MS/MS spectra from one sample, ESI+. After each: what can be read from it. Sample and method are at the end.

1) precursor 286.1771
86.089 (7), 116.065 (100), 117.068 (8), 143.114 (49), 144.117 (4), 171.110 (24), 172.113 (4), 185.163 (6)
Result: Ion formula probably C13H24N3O4+. A better scan would help confirm this. Some main peaks are unassigned, so the spectrum may be mixed. Retention time: 0.5 min.

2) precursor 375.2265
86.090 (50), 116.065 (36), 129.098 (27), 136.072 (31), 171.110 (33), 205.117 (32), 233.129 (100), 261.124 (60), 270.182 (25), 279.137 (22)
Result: Ion formula probably C16H31N4O6+. A better scan would help confirm this. Estimated probability 0.65. Retention time: 1.0 min.
Annotated peaks: m/z 261.124 C14H17N2O3+; m/z 233.129 C13H17N2O2+; m/z 205.117 C8H17N2O4+; m/z 136.072 C3H10N3O3+

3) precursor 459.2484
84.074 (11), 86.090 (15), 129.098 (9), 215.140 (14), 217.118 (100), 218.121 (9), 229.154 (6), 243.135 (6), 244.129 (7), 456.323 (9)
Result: Ion formula probably C21H41NaO7P+. This spectrum alone may not be enough to confirm it. Estimated probability 0.58. Retention time: 1.4 min.
Structure candidates for C21H41O7P [M+Na]+, most likely first: CCCCCCC=CCCCCCCCC(=O)OCC(O)COP(=O)(O)OCC (in silico): 10%; other: 90%

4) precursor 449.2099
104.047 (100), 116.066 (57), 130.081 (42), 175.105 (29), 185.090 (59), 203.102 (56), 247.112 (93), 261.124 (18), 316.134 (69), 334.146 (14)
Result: Tentatively CSCCC(NC(=O)C(NC(=O)C(N)C(C)O)C(C)O)C(=O)N1CCCC1C(=O)O or a related isomer (C18H32N4O7S, [M+H]+). Likely class: Carboxylic acids and derivatives. Estimated probability 0.57. Retention time: 1.4 min.
Annotated peaks: m/z 247.112 C10H19N2O3S+; m/z 203.102 C8H15N2O4+; m/z 185.090 C8H13N2O3+
Structure candidates for C18H32N4O7S [M+H]+, most likely first: CSCCC(NC(=O)C(NC(=O)C(N)C(C)O)C(C)O)C(=O)N1CCCC1C(=O)O: 57%; other: 43%

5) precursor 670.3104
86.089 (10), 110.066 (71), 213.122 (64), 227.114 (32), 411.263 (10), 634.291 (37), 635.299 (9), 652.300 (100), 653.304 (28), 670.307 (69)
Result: Losses from the precursor: H2O to 652.300, 2 H2O to 634.291. Formula: undetermined. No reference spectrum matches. Retention time: 1.8 min.

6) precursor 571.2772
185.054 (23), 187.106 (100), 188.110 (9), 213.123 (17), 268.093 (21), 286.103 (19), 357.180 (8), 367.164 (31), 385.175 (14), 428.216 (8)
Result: Likely formula C24H38N6O10 ([M+H]+, ion C24H39N6O10+). Estimated probability 0.79. Retention time: 1.9 min.
Annotated peaks: m/z 385.175 C21H25N2O5+; m/z 367.164 C21H23N2O4+; m/z 357.180 C20H25N2O4+; m/z 286.103 C11H16N3O6+; m/z 268.093 C11H14N3O5+; m/z 213.123 C10H17N2O3+

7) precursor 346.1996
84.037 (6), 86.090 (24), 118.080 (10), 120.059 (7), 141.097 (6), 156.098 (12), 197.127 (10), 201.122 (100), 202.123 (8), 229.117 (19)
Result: Likely formula C15H27N3O6 ([M+H]+, ion C15H28N3O6+). Estimated probability 0.94. Retention time: 2.0 min.
Annotated peaks: m/z 229.117 C10H17N2O4+; m/z 201.122 C9H17N2O3+; m/z 197.127 C10H17N2O2+
Structure candidates for C15H27N3O6 [M+H]+, most likely first: Asp-Ile-Val, CCC(C)C(NC(=O)C(N)CC(=O)O)C(=O)NC(C(=O)O)C(C)C: 15%; Asp-Leu-Val, CC(C)CC(NC(=O)C(N)CC(=O)O)C(=O)NC(C(=O)O)C(C)C: 12%; other: 73%

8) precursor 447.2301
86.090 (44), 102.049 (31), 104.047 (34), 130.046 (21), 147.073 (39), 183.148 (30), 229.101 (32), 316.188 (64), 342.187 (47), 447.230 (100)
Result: Ion formula probably C19H35N4O6S+. Estimated probability 0.59. Retention time: 2.1 min.
Annotated peaks: m/z 447.230 precursor; m/z 183.148 C10H19N2O+

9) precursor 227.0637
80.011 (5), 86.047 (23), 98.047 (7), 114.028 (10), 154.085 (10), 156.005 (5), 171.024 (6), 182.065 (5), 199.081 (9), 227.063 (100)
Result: Formula: undetermined. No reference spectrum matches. Retention time: 2.8 min.

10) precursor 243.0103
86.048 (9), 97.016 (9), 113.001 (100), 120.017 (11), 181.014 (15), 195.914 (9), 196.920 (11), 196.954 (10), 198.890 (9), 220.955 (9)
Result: Ion formula probably C7H8N4O2PS+. Estimated probability 0.59. Retention time: 3.4 min.
Annotated peaks: m/z 181.014 C7H6N2O2P+ (loss of H2N2S)

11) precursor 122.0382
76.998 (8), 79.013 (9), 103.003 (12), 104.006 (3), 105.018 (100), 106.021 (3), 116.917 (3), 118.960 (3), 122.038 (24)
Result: Formula: undetermined. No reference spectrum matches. Retention time: 3.8 min.

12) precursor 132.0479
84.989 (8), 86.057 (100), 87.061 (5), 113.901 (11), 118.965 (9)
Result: Ion formula probably C5H10NOS+. Some main peaks are unassigned, so the spectrum may be mixed. Retention time: 4.8 min.

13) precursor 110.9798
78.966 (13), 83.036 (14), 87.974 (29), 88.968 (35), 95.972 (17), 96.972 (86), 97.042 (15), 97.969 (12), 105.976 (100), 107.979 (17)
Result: Reads as inorganic or metal-containing ion. Estimated probability 0.80. Retention time: 5.6 min.

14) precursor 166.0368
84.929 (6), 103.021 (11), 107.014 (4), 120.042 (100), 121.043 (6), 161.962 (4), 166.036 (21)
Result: Formula: undetermined. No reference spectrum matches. Retention time: 6.0 min.

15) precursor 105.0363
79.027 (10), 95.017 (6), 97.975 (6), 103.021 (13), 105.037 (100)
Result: Ion formula probably C4H9OS+. A better scan would help confirm this. Retention time: 6.3 min.

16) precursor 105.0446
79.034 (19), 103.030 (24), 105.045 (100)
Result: The ion is C6H5N2+. A better scan would help confirm this. Retention time: 7.3 min.

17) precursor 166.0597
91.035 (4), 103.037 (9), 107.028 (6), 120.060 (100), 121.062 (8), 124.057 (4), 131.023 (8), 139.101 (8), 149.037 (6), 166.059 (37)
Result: Ion formula probably C7H8N3O2+. Some main peaks are unassigned, so the spectrum may be mixed. Retention time: 8.0 min.

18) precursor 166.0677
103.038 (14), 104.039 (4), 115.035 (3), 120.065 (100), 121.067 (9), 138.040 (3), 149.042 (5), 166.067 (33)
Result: Formula: undetermined. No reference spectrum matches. Retention time: 8.7 min.

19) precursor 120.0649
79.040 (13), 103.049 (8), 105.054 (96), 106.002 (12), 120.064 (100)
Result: Ion formula probably C4H10NO3+. Retention time: 8.8 min.

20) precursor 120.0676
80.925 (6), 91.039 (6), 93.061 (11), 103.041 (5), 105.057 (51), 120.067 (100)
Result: Losses from the precursor: NH3 to 103.041. By mass alone: 91.039 C3H7O3+. Formula: undetermined. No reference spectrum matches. Retention time: 9.1 min.

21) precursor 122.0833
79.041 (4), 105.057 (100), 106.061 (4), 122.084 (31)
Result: Ion formula probably C3H13N3P+. Estimated probability 0.54. Retention time: 9.2 min.
Annotated peaks: m/z 122.084 precursor; m/z 105.057 C3H10N2P+ (loss of NH3)

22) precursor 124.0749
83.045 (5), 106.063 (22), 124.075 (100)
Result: Ion formula probably C7H10NO+. A better scan would help confirm this. Retention time: 9.3 min.

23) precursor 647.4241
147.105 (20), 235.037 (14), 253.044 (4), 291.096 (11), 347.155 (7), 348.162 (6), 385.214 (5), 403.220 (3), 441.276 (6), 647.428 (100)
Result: Formula: undetermined. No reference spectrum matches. Retention time: 9.4 min.

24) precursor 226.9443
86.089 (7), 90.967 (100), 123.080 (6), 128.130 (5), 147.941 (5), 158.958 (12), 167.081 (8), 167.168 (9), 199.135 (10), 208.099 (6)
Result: Reads as inorganic or metal-containing ion. A better scan would help confirm this. Estimated probability 0.73. Retention time: 9.9 min.

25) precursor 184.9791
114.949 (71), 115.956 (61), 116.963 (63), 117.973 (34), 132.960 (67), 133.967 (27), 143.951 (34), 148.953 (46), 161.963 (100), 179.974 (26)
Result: Reads as inorganic or metal-containing ion. Estimated probability 0.80. Retention time: 10.0 min.

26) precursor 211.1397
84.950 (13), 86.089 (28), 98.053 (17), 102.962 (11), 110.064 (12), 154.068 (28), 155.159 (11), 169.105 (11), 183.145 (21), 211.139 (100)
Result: Losses from the precursor: CO to 183.145. Formula: undetermined. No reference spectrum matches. Retention time: 10.2 min.

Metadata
Species named by the depositors: Homo sapiens
Instrument: maXis
Preparation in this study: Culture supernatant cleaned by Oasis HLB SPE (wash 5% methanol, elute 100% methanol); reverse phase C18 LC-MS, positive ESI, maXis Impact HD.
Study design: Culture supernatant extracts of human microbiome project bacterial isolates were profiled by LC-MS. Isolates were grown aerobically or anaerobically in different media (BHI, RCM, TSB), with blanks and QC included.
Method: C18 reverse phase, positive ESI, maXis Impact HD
Strain: Lactobacillus gasseri SV-16A-US
Material: culture supernatant
Extract: SPE, 100% methanol elution
Setting: aerobic
Medium: tryptic soy broth
Data set: HMP cultures full set
